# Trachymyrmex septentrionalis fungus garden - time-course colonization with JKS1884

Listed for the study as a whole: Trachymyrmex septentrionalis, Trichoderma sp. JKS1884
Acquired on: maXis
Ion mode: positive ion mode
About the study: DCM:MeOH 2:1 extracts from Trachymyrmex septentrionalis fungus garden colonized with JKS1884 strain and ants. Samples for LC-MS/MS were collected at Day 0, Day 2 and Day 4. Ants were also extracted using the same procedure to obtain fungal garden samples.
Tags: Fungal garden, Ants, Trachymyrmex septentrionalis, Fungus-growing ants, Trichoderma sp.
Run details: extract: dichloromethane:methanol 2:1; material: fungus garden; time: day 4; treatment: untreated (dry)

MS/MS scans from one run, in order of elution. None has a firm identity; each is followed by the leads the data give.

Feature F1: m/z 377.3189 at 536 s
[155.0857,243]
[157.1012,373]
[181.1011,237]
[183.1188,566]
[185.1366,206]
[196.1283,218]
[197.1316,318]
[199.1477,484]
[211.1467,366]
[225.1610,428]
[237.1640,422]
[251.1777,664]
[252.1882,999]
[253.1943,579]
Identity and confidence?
Fragments with one fitting formula: 155.0857 C12H11+. No formula scored well. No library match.

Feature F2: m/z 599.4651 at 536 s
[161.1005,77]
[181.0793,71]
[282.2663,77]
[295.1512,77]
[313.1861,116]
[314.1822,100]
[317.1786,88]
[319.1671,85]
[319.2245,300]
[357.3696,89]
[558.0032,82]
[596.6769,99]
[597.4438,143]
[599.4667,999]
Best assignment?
Tentative composition C36H64NaO5+. A better scan would help confirm this.

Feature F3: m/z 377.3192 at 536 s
[143.0857,324] "C11H11+"
[145.1031,389]
[157.1034,424]
[171.1183,221] "C13H15+"
[183.1185,559] "C14H15+ (C14H26 lost)"
[197.1331,257] "C15H17+ (C13H24 lost)"
[199.1492,293] "C15H19+ (C13H22 lost)"
[211.1477,300]
[225.1647,406] "C17H21+ (C11H20 lost)"
[237.1654,675] "C18H21+ (C10H20 lost)"
[251.1776,600]
[252.1856,999]
[253.1948,529] "C19H25+ (C9H16 lost)"
[377.3179,330] "C28H41+ precursor"
Which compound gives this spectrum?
Tentative composition C28H41+.
Chance of each structure: CC(C)C(C)C=CC(C)C1CC=C2C3=C(CCC21C)C1(C)CCC(O)CC1=CC3 as [M+H-H2O]+ (8%); CC(C)C(C)C=CC(C)C1CCC2C3=CC=C4C=CCCC4(C)C3=CCC21C as [M+H]+ (7%); none of these (85%)

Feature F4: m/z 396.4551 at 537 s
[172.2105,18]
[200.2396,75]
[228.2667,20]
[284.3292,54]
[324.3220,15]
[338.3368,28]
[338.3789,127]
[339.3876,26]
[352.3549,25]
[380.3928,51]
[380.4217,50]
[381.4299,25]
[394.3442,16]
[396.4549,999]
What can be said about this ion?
No formula scored well. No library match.

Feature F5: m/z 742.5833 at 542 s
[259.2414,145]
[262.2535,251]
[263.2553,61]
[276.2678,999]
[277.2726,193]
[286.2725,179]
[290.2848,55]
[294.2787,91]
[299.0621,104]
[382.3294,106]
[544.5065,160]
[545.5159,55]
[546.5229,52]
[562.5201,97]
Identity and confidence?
The ion is C42H80NO9+. A better scan would help confirm this.

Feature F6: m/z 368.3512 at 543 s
[280.3044,22]
[282.3152,999] "C19H40N+ (C4H6O2 lost)"
[283.3181,253]
[308.3309,46] "C21H42N+ (C2H4O2 lost)"
[324.3257,28]
[326.3405,196]
[327.3448,39]
[350.3383,25]
[366.3723,59]
[366.4090,47]
[368.3486,30]
Best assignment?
The ion is C23H46NO2+. A better scan would help confirm this.

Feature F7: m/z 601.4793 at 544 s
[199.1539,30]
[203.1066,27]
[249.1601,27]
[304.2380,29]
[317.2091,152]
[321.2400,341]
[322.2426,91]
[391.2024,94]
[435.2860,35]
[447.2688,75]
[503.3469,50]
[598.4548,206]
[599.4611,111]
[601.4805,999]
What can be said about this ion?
Tentative composition C36H66NaO5+.

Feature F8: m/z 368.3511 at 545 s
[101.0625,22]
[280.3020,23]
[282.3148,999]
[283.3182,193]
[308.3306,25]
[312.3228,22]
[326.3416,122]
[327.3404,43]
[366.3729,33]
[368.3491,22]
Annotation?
The ion is C23H46NO2+. A better scan would help confirm this.

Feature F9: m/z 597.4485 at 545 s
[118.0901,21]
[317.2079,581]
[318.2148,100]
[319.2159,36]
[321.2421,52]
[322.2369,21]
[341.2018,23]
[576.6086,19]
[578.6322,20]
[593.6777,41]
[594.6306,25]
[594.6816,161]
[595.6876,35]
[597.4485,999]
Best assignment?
Tentative composition C36H62NaO5+.

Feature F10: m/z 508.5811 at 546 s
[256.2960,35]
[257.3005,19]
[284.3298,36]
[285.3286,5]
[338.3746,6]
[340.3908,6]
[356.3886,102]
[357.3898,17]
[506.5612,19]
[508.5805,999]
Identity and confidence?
Tentative composition C35H74N+. A better scan would help confirm this.

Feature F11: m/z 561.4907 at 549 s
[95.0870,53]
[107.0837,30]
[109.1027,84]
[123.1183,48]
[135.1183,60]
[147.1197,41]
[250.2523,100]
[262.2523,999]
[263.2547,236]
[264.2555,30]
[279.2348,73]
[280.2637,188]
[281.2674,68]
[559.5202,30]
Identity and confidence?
Fragments with one fitting formula: 135.1183 C10H15+, 109.1027 C8H13+, 95.0870 C7H11+. No formula scored well. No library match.

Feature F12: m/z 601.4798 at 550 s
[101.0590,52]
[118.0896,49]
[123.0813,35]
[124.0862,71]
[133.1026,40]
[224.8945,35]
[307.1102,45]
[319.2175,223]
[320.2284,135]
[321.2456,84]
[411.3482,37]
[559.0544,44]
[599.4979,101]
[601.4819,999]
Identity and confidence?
Tentative composition C36H66NaO5+. A better scan would help confirm this.

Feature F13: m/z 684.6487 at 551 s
[252.2687,140] "C17H34N+"
[264.2686,422] "C18H34N+"
[265.2525,200] "C18H33O+"
[270.2788,84] "C17H36NO+"
[282.2784,999]
[283.2812,133]
[300.2899,415] "C18H38NO2+"
[301.2899,99] "C22H37+"
[318.2989,65]
[384.3839,79] "C24H50NO2+"
[648.6301,114] "C42H82NO3+ (2 H2O lost)"
[666.6415,323] "C42H84NO4+ (H2O lost)"
[667.6375,148]
[668.6475,76]
What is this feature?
The ion is C42H86NO5+.

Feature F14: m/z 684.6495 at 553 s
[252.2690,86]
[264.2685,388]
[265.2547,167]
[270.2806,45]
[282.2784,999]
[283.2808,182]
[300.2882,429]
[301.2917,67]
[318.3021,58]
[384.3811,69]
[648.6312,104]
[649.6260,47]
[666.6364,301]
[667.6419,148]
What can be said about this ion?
The ion is C42H86NO5+. A better scan would help confirm this.

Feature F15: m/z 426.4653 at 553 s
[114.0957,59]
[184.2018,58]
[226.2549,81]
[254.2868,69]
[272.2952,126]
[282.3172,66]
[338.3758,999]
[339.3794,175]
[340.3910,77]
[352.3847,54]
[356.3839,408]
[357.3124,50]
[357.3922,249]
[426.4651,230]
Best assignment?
Tentative composition C28H60NO+. A better scan would help confirm this.

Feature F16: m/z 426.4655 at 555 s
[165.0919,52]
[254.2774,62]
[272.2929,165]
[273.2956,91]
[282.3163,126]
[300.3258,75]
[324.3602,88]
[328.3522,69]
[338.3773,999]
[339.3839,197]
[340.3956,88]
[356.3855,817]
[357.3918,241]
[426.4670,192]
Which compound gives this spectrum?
Tentative composition C28H60NO+. A better scan would help confirm this.

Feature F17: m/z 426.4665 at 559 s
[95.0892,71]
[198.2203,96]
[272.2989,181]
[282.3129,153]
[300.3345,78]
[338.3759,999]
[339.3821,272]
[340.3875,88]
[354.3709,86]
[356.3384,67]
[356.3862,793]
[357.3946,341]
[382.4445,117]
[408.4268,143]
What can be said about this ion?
Tentative composition C28H60NO+. A better scan would help confirm this.

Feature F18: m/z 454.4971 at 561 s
[187.0365,39]
[282.3117,71]
[284.3210,22]
[300.3256,999] "C19H42NO+ (C11H22 lost)"
[301.3261,155]
[328.3573,21]
[452.5174,247]
What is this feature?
Tentative composition C30H64NO+.

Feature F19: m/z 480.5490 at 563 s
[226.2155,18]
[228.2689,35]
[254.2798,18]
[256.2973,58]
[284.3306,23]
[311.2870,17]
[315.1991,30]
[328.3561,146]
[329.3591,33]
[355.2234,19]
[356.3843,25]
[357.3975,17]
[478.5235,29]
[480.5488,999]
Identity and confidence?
No formula scored well. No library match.

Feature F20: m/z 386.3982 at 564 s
[123.1210,23]
[156.1716,25]
[282.3160,999] "C19H40N+ (C5H12O2 lost)"
[283.3167,175]
[284.3318,911] "C19H42N+ (C5H10O2 lost)"
[285.3342,106]
[286.3394,25]
[300.3247,914]
[301.2903,25]
[301.3258,142]
[302.3308,44]
[338.3759,32]
[368.3824,177]
[386.4029,35] "C24H52NO2+ precursor"
Best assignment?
Tentative composition C24H52NO2+. Another ion of the same compound would help confirm this.

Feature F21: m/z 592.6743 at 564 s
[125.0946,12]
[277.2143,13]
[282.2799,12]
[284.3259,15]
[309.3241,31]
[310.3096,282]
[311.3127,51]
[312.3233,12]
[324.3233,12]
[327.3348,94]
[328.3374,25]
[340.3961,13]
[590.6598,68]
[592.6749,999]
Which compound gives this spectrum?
Tentative composition C41H86N+.

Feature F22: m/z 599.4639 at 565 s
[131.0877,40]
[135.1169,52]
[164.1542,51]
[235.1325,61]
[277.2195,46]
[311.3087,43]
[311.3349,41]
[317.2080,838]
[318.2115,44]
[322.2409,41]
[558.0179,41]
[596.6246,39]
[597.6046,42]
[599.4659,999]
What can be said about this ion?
Tentative composition C38H63O5+. A better scan would help confirm this.

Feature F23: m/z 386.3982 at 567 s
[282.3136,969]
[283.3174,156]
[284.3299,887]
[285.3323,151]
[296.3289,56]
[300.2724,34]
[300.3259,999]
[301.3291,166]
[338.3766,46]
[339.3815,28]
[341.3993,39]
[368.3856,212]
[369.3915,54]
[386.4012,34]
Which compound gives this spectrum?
Tentative composition C24H52NO2+. Another ion of the same compound would help confirm this.

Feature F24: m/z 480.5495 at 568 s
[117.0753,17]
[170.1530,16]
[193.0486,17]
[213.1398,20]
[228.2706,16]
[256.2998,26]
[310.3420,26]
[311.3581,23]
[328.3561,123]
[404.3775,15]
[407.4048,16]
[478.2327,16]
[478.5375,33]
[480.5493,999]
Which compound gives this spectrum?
Tentative composition C33H70N+.

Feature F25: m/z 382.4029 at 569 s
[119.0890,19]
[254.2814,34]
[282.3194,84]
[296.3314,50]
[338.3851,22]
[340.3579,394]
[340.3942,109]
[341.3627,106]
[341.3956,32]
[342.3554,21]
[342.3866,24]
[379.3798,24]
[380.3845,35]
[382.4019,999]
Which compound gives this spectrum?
Neutral losses: C2H2O to 340.3942, C3H6 to 340.3579. Ranked ion formulas (unconfirmed): C25H52NO+ (score 0.49, explains 36%). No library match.

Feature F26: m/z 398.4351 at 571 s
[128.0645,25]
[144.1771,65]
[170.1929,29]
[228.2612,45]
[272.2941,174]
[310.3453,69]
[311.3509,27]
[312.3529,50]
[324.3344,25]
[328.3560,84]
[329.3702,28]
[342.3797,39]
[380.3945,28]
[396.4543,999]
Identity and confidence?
Tentative composition C26H56NO+. A better scan would help confirm this. Some main peaks are unassigned, so the spectrum may be mixed.

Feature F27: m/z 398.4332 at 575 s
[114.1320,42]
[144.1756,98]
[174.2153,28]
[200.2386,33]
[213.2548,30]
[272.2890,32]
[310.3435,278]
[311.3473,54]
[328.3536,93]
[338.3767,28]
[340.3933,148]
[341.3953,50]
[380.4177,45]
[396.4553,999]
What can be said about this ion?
Tentative composition C26H56NO+. A better scan would help confirm this. Some main peaks are unassigned, so the spectrum may be mixed.

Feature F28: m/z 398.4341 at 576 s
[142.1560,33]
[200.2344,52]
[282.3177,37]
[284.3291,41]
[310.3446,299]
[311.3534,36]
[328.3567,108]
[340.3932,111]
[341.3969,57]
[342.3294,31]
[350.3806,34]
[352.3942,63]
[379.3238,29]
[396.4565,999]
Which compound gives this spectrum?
Tentative composition C26H56NO+. A better scan would help confirm this.

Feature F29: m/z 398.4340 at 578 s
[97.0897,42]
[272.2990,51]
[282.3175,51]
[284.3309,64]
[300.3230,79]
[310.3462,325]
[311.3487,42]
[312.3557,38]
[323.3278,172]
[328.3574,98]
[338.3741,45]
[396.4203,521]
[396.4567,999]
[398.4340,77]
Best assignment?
Tentative composition C26H56NO+. A better scan would help confirm this.
